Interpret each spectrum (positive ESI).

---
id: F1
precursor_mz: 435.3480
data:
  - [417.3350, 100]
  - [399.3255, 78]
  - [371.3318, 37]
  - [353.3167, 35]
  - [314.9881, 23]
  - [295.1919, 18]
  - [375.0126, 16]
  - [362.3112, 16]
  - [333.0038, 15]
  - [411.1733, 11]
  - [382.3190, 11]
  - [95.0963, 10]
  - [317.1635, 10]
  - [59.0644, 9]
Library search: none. Ranked ion formulas (unconfirmed): C27H47O4+ (score 0.70, explains 38%). If C27H47O4+: fragments: 417.3350 C27H45O3+, 399.3255 C27H43O2+. Neutral losses: CH2O2 + H2O to 371.3318. It comes off at 2.2 min.

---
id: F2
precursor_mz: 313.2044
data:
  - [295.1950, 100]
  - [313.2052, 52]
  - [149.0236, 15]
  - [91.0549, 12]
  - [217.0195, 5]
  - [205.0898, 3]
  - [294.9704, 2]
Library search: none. Ranked ion formulas (unconfirmed): C16H30N2O2P+ (score 0.12, explains 49%). Neutral losses: H2O to 295.1950. Fragments with one fitting formula: 91.0549 C7H7+. It comes off at 2.3 min.

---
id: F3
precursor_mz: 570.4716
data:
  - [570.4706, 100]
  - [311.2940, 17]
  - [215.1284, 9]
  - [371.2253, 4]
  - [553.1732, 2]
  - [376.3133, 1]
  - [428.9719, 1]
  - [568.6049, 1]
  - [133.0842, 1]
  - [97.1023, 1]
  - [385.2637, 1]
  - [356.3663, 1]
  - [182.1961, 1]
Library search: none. Ranked ion formulas (unconfirmed): C33H64NO6+ (score 0.54, explains 44%). If C33H64NO6+: fragment formulas: 311.2940 C20H39O2+, 215.1284 C11H19O4+. It comes off at 2.3 min.

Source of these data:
Source: Mus musculus
Health: control
Method: positive ion mode
Material: Retina
Genotype: db/m control
Dataset: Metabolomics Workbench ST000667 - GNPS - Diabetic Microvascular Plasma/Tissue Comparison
